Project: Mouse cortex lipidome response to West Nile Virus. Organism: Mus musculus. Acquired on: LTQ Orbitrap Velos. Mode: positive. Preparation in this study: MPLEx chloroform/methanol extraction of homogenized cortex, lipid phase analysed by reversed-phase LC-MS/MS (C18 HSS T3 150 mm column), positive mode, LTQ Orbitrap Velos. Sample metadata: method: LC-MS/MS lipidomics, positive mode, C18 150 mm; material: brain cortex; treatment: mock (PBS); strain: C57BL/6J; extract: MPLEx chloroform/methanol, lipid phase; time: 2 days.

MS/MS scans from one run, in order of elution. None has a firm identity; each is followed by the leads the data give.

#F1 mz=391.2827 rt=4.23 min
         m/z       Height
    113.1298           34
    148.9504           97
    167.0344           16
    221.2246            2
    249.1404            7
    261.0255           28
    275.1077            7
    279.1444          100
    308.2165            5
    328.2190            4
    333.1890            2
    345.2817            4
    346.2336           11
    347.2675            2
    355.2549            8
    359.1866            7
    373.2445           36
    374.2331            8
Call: Best ion formula, uncertain: C24H39O4+. Much of the strong signal is not assigned to this ion.

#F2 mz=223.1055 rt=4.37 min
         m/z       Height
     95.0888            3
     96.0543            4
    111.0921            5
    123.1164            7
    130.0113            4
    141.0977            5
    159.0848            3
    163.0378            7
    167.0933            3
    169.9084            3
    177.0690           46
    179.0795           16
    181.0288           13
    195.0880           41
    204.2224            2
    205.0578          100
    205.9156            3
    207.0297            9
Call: Low-mass fragments fit 123.1164 C9H15+, 111.0921 C6H11N2+.

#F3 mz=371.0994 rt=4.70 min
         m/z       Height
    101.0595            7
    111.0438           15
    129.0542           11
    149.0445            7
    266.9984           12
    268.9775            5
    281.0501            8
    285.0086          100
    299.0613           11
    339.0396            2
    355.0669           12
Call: Low-mass fragments fit 129.0542 C6H9O3+, 111.0438 C6H7O2+, 101.0595 C5H9O2+.

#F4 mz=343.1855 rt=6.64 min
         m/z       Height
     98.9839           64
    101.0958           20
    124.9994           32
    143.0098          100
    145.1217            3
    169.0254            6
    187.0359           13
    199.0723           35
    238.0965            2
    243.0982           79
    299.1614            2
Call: [M+H]+ of C14H31O7P; best candidate, uncertain: bis(2-butoxyethyl) 2-hydroxyethyl phosphate, CCCCOCCOP(=O)(OCCO)OCCOCCCC. Likely class: Organic phosphoric acids and derivatives. (p = 0.63).
Ranked candidates for C14H31O7P [M+H]+: bis(2-butoxyethyl) 2-hydroxyethyl phosphate, CCCCOCCOP(=O)(OCCO)OCCOCCCC: 63%; CCCCOCCOCCOP(=O)(O)OCCOCCCC (in silico): 5%; none of these: 32%
Fragment ions: 243.0982: C8H20O6P+; 199.0723: C6H16O5P+; 187.0359: C4H12O6P+; 169.0254: C4H10O5P+; 143.0098: C2H8O5P+; 124.9994: C2H6O4P+; 101.0958: C6H13O+; 98.9839: H4O4P+

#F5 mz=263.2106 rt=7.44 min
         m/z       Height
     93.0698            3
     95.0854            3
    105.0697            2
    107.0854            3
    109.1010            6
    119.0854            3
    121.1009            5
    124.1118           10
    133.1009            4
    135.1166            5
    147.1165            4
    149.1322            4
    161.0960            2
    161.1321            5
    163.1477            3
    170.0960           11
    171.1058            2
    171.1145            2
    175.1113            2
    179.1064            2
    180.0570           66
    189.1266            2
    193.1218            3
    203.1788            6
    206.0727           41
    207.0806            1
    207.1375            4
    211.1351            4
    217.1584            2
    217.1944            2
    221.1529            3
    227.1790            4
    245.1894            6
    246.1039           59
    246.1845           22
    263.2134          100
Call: Precursor loses NH3 to 246.1845. Low-mass fragments fit 161.1321 C12H17+, 149.1322 C11H17+, 147.1165 C11H15+, 135.1166 C10H15+, 133.1009 C10H13+, 124.1118 C8H14N+, 121.1009 C9H13+, 109.1010 C8H13+.

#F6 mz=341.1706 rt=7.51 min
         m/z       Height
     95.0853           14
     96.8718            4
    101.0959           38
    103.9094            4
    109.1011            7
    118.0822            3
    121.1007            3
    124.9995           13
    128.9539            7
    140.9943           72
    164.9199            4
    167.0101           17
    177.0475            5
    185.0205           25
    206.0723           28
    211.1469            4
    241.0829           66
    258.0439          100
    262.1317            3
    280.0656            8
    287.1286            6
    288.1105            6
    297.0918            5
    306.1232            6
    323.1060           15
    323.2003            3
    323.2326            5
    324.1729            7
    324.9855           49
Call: Best ion formula, uncertain: C19H26NaO4+. (p = 0.66).
Fragment ions: 241.0829: C13H14NaO3+; 211.1469: C16H19+; 185.0205: C9H6NaO3+; 109.1011: C8H13+; 101.0959: C6H13O+; 95.0853: C7H11+

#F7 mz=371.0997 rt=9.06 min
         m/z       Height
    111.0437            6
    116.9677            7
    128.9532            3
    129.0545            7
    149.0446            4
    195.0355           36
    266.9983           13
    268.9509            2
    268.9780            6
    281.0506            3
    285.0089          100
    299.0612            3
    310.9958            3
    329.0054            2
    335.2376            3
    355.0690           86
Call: Reads as siloxane background ion. (p = 0.95)

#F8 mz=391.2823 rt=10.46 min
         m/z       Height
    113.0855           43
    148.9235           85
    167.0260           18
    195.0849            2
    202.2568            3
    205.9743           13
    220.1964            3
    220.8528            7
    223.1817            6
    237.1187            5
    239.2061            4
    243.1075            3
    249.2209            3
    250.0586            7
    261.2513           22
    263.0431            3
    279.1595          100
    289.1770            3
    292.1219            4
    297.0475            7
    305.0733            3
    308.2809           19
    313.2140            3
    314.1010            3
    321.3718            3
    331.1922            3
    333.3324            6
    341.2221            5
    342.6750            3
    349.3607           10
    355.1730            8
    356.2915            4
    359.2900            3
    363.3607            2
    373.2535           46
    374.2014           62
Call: Best ion formula, uncertain: C24H39O4+. Much of the strong signal is not assigned to this ion.
